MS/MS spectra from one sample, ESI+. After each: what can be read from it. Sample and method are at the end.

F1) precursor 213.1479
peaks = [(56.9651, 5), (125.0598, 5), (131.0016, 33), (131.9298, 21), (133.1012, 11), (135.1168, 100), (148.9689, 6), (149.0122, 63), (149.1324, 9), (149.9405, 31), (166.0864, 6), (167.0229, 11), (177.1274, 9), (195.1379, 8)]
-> Composition C12H21O3+; not identified further. This scan alone may not settle the call. Much of the strong signal is not assigned to this ion. Retention time: 3.3 min.

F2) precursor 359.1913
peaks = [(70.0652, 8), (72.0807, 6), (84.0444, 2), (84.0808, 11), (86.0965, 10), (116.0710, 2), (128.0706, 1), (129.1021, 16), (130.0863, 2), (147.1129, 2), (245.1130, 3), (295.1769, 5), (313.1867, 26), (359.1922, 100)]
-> Tentative composition C15H27N4O6+. Another ion of the same compound would help confirm this. Estimated probability 0.62. Retention time: 2.4 min.
Assigned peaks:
  359.1922 C15H27N4O6+ precursor
  313.1867 C14H25N4O4+ loss of CH2O2
  295.1769 C14H23N4O3+ loss of CH2O2 + H2O
  245.1130 C10H17N2O5+ loss of C5H10N2O
  147.1129 C6H15N2O2+
  130.0863 C6H12NO2+
  129.1021 C6H13N2O+
  128.0706 C6H10NO2+
  116.0710 C5H10NO2+
  86.0965 C5H12N+
  84.0808 C5H10N+
  84.0444 C4H6NO+
  72.0807 C4H10N+
  70.0652 C4H8N+

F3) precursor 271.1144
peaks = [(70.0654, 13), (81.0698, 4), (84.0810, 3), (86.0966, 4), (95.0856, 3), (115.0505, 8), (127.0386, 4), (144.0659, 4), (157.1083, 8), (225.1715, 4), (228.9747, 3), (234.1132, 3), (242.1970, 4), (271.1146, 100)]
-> By mass alone: 157.1083 C6H13N4O+, 95.0856 C7H11+, 81.0698 C6H9+, 70.0654 C4H8N+. Often a marker: 70.0654 (proline immonium); isomers are possible. Retention time: 2.8 min.

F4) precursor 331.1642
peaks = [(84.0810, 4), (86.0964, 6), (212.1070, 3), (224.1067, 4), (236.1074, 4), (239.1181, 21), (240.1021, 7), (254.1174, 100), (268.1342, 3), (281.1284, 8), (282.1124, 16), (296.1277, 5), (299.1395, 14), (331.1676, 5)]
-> Ion C18H23N2O4+, likely [M+H]+ of C18H22N2O4; structure open. Estimated probability 0.79. Retention time: 3.0 min.
Assigned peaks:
  331.1676 C18H23N2O4+ precursor
  299.1395 C17H19N2O3+ loss of CH4O
  296.1277 C18H18NO3+ loss of H2O + NH3
  282.1124 C17H16NO3+ loss of CH7NO
  281.1284 C17H17N2O2+ loss of CH6O2
  254.1174 C16H16NO2+ loss of C2H7NO2
  240.1021 C15H14NO2+ loss of C3H9NO2
  239.1181 C15H15N2O+ loss of C3H8O3
  86.0964 C5H12N+

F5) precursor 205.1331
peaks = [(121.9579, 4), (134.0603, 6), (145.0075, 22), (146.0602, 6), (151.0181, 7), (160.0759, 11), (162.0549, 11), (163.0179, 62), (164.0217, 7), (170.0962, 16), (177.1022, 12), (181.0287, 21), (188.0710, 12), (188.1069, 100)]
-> Ion C12H17N2O+, likely [M+H]+ of C12H16N2O; structure open. Estimated probability 0.75. Retention time: 2.9 min.
Assigned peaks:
  188.1069 C12H14NO+ loss of NH3
  177.1022 C10H13N2O+ loss of C2H4
  170.0962 C12H12N+ loss of H2O + NH3
  160.0759 C10H10NO+ loss of C2H7N
  146.0602 C9H8NO+ loss of C3H9N
  134.0603 C8H8NO+ loss of C4H9N

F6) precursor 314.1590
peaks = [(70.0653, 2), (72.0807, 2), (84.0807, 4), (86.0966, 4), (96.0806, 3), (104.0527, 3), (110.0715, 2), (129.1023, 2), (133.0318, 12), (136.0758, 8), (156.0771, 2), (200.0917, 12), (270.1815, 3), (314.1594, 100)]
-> By mass alone: 156.0771 C6H10N3O2+, 136.0758 C8H10NO+, 129.1023 C6H13N2O+, 110.0715 C5H8N3+, 96.0806 C6H10N+, 86.0966 C5H12N+, 84.0807 C5H10N+, 72.0807 C4H10N+, 70.0653 C4H8N+. Often a marker: 136.0758 (tyrosine immonium), 110.0715 (histidine immonium), 86.0966 (leucine or isoleucine immonium); isomers are possible. Retention time: 2.5 min.

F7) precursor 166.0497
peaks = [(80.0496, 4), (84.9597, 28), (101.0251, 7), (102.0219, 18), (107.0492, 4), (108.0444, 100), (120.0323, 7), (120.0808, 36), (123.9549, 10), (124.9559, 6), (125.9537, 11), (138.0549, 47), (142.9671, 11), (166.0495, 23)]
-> Tentative composition C8H8NO3+. Possibly formed in the source. Estimated probability 0.82. Retention time: 2.5 min.
Assigned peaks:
  166.0495 C8H8NO3+ precursor
  138.0549 C7H8NO2+ loss of CO
  108.0444 C6H6NO+ loss of C2H2O2
  107.0492 C7H7O+ loss of CHNO2
  80.0496 C5H6N+ loss of C3H2O3

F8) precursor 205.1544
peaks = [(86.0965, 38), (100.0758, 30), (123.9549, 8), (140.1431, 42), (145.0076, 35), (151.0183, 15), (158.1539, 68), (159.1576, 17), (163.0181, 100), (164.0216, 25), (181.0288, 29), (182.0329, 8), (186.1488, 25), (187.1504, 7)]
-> By mass alone: 158.1539 C9H20NO+, 140.1431 C9H18N+, 100.0758 C5H10NO+, 86.0965 C5H12N+. Often a marker: 86.0965 (leucine or isoleucine immonium); isomers are possible. Retention time: 2.4 min.

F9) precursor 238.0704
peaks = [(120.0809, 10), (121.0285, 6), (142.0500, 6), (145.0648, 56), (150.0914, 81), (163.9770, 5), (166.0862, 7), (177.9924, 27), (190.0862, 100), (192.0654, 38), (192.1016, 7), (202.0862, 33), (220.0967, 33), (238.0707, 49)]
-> Tentative composition C11H12NO5+. Retention time: 2.7 min.

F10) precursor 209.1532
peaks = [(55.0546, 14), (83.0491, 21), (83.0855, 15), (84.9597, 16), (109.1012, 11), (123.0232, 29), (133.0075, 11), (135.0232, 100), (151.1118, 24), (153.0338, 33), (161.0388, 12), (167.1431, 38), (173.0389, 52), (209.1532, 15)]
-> Tentative composition C13H21O2+. Retention time: 3.1 min.

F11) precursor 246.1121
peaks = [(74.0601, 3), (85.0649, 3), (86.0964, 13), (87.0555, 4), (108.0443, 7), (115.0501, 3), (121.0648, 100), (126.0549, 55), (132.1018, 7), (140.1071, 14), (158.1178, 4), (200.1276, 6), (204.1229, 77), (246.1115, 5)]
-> Tentative composition C14H16NO3+. Possibly formed in the source. Estimated probability 0.64. Retention time: 2.5 min.
Assigned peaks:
  246.1115 C14H16NO3+ precursor
  126.0549 C6H8NO2+ loss of C8H8O
  121.0648 C8H9O+ loss of C6H7NO2
  108.0443 C6H6NO+ loss of C8H10O2

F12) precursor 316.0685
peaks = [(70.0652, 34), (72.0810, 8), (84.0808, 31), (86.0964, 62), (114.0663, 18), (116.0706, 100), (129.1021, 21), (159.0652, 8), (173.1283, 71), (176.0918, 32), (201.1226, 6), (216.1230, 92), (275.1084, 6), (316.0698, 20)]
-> Tentative composition C13H15KN3O4+. Another ion of the same compound would help confirm this. Estimated probability 0.76. Retention time: 2.8 min.
Assigned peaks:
  316.0698 C13H15KN3O4+ precursor
  159.0652 C7H11O4+ loss of C6H4KN3
  116.0706 C5H10NO2+ loss of C8H5KN2O2
  114.0663 C4H8N3O+
  86.0964 C5H12N+
  84.0808 C5H10N+
  72.0810 C4H10N+
  70.0652 C4H8N+

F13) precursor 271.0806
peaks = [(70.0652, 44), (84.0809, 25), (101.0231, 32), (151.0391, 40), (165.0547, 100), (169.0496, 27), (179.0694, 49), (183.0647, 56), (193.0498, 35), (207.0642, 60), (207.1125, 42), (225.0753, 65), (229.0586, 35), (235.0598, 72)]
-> Neutral losses: 2 H2O to 235.0598, CH2O2 to 225.0753. By mass alone: 169.0496 C8H9O4+, 101.0231 C4H5O3+, 84.0809 C5H10N+, 70.0652 C4H8N+. Often a marker: 84.0809 (lysine or pipecolate immonium), 70.0652 (proline immonium); isomers are possible. Retention time: 2.6 min.

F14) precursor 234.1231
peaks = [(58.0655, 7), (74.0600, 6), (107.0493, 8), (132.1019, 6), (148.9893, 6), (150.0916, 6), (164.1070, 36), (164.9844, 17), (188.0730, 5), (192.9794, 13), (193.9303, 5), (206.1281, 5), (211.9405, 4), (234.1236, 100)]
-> Tentative composition C12H16N3O2+. This scan alone may not settle the call. Estimated probability 0.71. Retention time: 2.6 min.
Assigned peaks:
  234.1236 C12H16N3O2+ precursor
  206.1281 C11H16N3O+ loss of CO
  164.1070 C10H14NO+ loss of C2H2N2O
  150.0916 C9H12NO+ loss of C3H4N2O
  107.0493 C7H7O+ loss of C5H9N3O
  74.0600 C3H8NO+ loss of C9H8N2O
  58.0655 C3H8N+ loss of C9H8N2O2

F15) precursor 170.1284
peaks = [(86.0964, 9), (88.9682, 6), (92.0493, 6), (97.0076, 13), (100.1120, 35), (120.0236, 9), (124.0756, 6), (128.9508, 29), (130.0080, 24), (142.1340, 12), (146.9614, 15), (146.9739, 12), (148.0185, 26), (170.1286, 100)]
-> Tentative composition C8H16N3O+. The call may need more than this one scan. Retention time: 2.8 min.

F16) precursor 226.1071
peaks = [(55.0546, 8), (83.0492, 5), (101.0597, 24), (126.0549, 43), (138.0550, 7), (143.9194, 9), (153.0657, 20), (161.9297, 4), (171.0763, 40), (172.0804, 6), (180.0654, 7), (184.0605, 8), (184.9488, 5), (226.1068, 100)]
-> Tentative composition C11H16NO4+. This scan alone may not settle the call. Estimated probability 0.89. Retention time: 2.5 min.
Assigned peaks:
  226.1068 C11H16NO4+ precursor
  184.0605 C8H10NO4+ loss of C3H6
  180.0654 C9H10NO3+ loss of C2H6O
  138.0550 C7H8NO2+ loss of C4H8O2
  126.0549 C6H8NO2+ loss of C5H8O2
  101.0597 C5H9O2+ loss of C6H7NO2
  83.0492 C5H7O+ loss of C6H9NO3
  55.0546 C4H7+ loss of C7H9NO4

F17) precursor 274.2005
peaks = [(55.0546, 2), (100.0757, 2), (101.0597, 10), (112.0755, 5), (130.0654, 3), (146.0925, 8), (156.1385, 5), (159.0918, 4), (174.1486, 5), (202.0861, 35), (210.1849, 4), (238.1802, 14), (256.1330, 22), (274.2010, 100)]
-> Tentative composition C14H28NO4+. Retention time: 3.2 min.

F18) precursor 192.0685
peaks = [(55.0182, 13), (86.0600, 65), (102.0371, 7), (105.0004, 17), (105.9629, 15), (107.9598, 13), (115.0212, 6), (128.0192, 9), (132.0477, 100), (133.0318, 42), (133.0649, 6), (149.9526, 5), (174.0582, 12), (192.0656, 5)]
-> [M+H]+ of C7H13NO3S, probably 3-(2-acetamidoethylsulfanyl)propanoic acid, CC(=O)NCCSCCC(=O)O. Class: Carboxylic acids and derivatives. Estimated probability 0.72. Retention time: 2.5 min.
Possible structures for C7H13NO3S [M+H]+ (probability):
  3-(2-acetamidoethylsulfanyl)propanoic acid, CC(=O)NCCSCCC(=O)O (72%)
  none of these (28%)
Assigned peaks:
  174.0582 C7H12NO2S+ loss of H2O
  133.0318 C5H9O2S+ (*CCSCCC(=O)O)
  132.0477 C5H10NOS+ (*CSCCNC(C)=O)
  115.0212 C5H7OS+ loss of C2H7NO2
  105.0004 C3H5O2S+ loss of C4H9NO
  102.0371 C4H8NS+ loss of C3H6O3
  86.0600 C4H8NO+ (*CCNC(C)=O)
  55.0182 C3H3O+ loss of C4H11NO2S

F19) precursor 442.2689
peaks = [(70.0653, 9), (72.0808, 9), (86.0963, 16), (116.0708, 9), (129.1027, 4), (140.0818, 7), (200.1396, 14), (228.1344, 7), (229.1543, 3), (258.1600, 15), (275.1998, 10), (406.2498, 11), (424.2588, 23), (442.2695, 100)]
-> Ion C25H36N3O4+, likely [M+H]+ of C25H35N3O4; structure open. Estimated probability 0.78. Retention time: 3.1 min.
Assigned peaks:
  442.2695 C25H36N3O4+ precursor
  424.2588 C25H34N3O3+ loss of H2O
  406.2498 C25H32N3O2+ loss of 2 H2O
  275.1998 C18H27O2+ loss of C7H9N3O2
  258.1600 C15H20N3O+ loss of C10H16O3
  229.1543 C11H21N2O3+
  228.1344 C10H18N3O3+
  200.1396 C9H18N3O2+
  140.0818 C6H10N3O+
  129.1027 C6H13N2O+
  116.0708 C5H10NO2+
  86.0963 C5H12N+
  72.0808 C4H10N+
  70.0653 C4H8N+

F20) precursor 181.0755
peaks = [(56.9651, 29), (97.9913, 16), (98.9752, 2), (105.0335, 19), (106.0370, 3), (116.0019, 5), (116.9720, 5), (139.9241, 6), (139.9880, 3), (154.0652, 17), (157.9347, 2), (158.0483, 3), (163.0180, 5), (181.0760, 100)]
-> Reads as calcium adduct ion (CaC6H13N4+). Estimated probability 0.60. Retention time: 3.1 min.

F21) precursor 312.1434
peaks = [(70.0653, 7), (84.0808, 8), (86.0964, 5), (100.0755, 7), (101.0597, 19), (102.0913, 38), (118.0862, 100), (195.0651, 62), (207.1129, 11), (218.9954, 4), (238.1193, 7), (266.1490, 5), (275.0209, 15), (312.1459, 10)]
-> Tentative composition C15H22NO6+. Estimated probability 0.66. Retention time: 2.5 min.
Assigned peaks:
  312.1459 C15H22NO6+ precursor
  195.0651 C10H11O4+ loss of C5H11NO2
  118.0862 C5H12NO2+ loss of C10H10O4
  102.0913 C5H12NO+
  101.0597 C5H9O2+
  100.0755 C5H10NO+
  86.0964 C5H12N+
  84.0808 C5H10N+
  70.0653 C4H8N+

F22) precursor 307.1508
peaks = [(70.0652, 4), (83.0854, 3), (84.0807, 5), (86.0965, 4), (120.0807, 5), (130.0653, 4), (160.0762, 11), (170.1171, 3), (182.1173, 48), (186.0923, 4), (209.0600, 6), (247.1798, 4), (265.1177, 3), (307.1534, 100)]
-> By mass alone: 170.1171 C9H16NO2+, 120.0807 C8H10N+, 86.0965 C5H12N+, 84.0807 C5H10N+, 83.0854 C6H11+, 70.0652 C4H8N+. Retention time: 3.2 min.

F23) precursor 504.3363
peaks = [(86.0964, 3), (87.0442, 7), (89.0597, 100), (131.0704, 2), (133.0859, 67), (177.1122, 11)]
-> Tentatively CCOCCOCCOCCOCCOCCOCCOCCOCCOCCOCCO (C22H46O11, [M+NH4]+). Class: Organooxygen compounds. Estimated probability 0.63. Retention time: 3.2 min.
Possible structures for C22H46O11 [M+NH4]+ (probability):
  CCOCCOCCOCCOCCOCCOCCOCCOCCOCCOCCO (63%)
  OCCOCCOCCOCCOCCCCOCCOCCOCCOCCOCCO (3%)
  none of these (34%)
Assigned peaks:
  177.1122 C8H17O4+
  133.0859 C6H13O3+
  89.0597 C4H9O2+
  87.0442 C4H7O2+

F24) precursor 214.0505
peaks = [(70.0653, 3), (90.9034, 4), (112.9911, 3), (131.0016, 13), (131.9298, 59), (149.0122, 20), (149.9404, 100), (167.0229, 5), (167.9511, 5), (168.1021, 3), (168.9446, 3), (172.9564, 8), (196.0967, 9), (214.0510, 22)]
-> Composition C7H13NNaO3S+; not identified further. Another ion of the same compound would help confirm this. Much of the strong signal is not assigned to this ion. Retention time: 2.6 min.

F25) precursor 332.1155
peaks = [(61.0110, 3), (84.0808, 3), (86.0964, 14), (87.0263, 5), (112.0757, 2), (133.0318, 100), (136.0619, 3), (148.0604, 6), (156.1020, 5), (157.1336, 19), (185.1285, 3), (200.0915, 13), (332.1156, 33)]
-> By mass alone: 156.1020 C8H14NO2+, 148.0604 C5H10NO4+, 86.0964 C5H12N+. Tentative formulas, best first: C14H22NO6S+ (score 0.09, explains 76%). Retention time: 2.3 min.

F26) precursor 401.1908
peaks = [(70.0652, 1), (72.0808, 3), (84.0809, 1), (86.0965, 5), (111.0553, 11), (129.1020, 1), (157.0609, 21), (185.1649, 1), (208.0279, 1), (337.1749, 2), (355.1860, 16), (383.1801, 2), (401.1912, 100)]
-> Tentative composition C18H29N2O8+. Estimated probability 0.73. Retention time: 3.0 min.
Assigned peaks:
  401.1912 C18H29N2O8+ precursor
  383.1801 C18H27N2O7+ loss of H2O
  355.1860 C17H27N2O6+ loss of CH2O2
  337.1749 C17H25N2O5+ loss of CH2O2 + H2O
  185.1649 C10H21N2O+
  157.0609 C6H9N2O3+
  111.0553 C5H7N2O+
  86.0965 C5H12N+
  84.0809 C5H10N+
  72.0808 C4H10N+
  70.0652 C4H8N+

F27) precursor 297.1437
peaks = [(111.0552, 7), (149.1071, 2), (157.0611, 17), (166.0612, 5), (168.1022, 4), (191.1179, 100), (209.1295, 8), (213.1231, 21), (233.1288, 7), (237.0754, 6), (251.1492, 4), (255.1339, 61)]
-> Ion C14H21N2O5+, likely [M+H]+ of C14H20N2O5; structure open. Estimated probability 0.84. Retention time: 3.2 min.
Possible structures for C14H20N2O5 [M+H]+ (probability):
  CC=CC1CC(C(=O)O)N2C(=O)CC(O)C(NC(C)=O)C12 (8%)
  CC(=O)NC(CCCCn1c(C=O)ccc1CO)C(=O)O (in silico) (3%)
  none of these (89%)
Assigned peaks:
  255.1339 C12H19N2O4+ loss of C2H2O
  237.0754 C12H13O5+ loss of C2H8N2
  233.1288 C13H17N2O2+ loss of CH2O2 + H2O
  213.1231 C10H17N2O3+ loss of C4H4O2
  191.1179 C11H15N2O+ loss of C3H6O4
  168.1022 C9H14NO2+ loss of C5H7NO3
  157.0611 C6H9N2O3+ loss of C8H12O2
  111.0552 C5H7N2O+ loss of C9H14O4

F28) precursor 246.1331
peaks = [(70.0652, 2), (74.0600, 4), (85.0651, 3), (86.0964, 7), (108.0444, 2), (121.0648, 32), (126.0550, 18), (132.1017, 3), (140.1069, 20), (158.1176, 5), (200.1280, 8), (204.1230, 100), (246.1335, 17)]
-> Ion C11H20NO5+, likely [M+H]+ of C11H19NO5; structure open. Estimated probability 0.87. Retention time: 2.5 min.
Assigned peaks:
  246.1335 C11H20NO5+ precursor
  204.1230 C9H18NO4+ loss of C2H2O
  200.1280 C10H18NO3+ loss of CH2O2
  158.1176 C8H16NO2+ loss of C3H4O3
  140.1069 C8H14NO+ loss of C3H6O4
  126.0550 C6H8NO2+ loss of C5H12O3
  121.0648 C8H9O+ loss of C3H11NO4
  86.0964 C5H12N+ loss of C6H8O5
  74.0600 C3H8NO+ loss of C8H12O4

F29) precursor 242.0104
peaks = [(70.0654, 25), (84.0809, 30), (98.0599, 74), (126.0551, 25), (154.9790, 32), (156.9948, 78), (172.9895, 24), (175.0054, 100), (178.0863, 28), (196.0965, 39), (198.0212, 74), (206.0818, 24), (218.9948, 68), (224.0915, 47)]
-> Reads as iron adduct ion (FeC8H12NO4+). Estimated probability 0.77. Retention time: 2.6 min.

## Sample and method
Species: Pan troglodytes
Instrument: Q Exactive
Sample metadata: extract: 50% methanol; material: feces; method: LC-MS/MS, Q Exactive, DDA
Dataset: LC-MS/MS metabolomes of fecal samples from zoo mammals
